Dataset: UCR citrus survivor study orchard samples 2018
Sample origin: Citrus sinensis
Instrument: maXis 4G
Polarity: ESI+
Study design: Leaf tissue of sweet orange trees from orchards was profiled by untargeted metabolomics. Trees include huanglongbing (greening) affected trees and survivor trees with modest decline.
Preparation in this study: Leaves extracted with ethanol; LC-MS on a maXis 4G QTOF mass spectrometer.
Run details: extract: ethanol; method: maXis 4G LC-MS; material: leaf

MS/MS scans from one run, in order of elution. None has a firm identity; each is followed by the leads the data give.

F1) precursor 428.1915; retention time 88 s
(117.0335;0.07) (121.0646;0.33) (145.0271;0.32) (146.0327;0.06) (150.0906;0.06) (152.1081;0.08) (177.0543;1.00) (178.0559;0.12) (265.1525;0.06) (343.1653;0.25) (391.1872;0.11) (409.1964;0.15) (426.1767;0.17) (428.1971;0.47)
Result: Ion formula probably C20H30NO9+. Estimated probability 0.54.
Peak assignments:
177.0543 = C10H9O3+
150.0906 = C9H12NO+
121.0646 = C8H9O+
117.0335 = C8H5O+

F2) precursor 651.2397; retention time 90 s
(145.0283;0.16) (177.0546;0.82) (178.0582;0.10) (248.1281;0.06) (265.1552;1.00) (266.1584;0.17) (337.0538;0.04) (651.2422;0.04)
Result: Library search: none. Tentative formulas, best first: C30H39N2O14+ 0.26.

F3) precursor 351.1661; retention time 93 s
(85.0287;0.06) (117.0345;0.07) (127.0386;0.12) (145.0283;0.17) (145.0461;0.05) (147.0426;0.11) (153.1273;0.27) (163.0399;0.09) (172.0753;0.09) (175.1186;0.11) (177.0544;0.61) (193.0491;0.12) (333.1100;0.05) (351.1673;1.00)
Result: C16H23N4O5+; most likely C16H22N4O5 as [M+H]+. No structure assigned. Estimated probability 0.89.
Peak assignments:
351.1673 = C16H23N4O5+ (precursor)
193.0491 = C10H9O4+
177.0544 = C10H9O3+
175.1186 = C6H15N4O2+
172.0753 = C11H10NO+
163.0399 = C9H7O3+
153.1273 = C10H17O+
147.0426 = C7H5N3O+•
145.0283 = C9H5O2+
127.0386 = C6H7O3+
85.0287 = C4H5O2+
Ranked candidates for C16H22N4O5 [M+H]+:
COc1cc(C=CC(=O)NC(CCCNC(=N)N)C(=O)O)ccc1O (in silico) 13%
not listed 87%

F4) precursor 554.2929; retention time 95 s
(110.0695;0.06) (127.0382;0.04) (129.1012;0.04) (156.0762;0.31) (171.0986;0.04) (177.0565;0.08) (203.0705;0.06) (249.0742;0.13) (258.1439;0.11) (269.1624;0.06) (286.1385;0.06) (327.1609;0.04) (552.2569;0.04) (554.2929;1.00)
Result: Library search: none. No formula scored well. Fragments with one fitting formula: 156.0762 C6H10N3O2+.

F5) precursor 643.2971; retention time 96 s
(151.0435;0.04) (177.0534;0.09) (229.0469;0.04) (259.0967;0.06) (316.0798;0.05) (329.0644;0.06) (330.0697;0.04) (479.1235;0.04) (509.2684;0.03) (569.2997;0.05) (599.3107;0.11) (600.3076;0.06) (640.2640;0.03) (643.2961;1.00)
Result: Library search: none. No formula scored well.

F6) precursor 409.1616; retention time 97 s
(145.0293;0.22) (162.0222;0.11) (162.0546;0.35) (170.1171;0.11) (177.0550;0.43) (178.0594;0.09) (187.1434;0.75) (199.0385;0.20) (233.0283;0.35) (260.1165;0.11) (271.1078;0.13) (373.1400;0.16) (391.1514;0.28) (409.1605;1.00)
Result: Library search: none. No formula scored well. Neutral losses: H2O to 391.1514, 2 H2O to 373.1400.

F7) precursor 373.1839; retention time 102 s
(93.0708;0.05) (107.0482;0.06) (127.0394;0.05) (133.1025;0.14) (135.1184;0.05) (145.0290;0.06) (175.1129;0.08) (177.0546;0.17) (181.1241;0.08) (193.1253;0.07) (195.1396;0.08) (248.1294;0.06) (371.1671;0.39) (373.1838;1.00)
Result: Ion formula probably C16H30NaO8+. Another ion of the same compound would help confirm this.

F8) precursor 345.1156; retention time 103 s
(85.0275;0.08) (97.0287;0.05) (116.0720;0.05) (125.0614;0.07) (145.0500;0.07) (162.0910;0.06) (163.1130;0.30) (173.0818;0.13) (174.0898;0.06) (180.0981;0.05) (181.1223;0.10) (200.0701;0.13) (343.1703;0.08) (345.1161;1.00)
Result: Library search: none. No formula scored well. Fragments with one fitting formula: 97.0287 C5H5O2+.
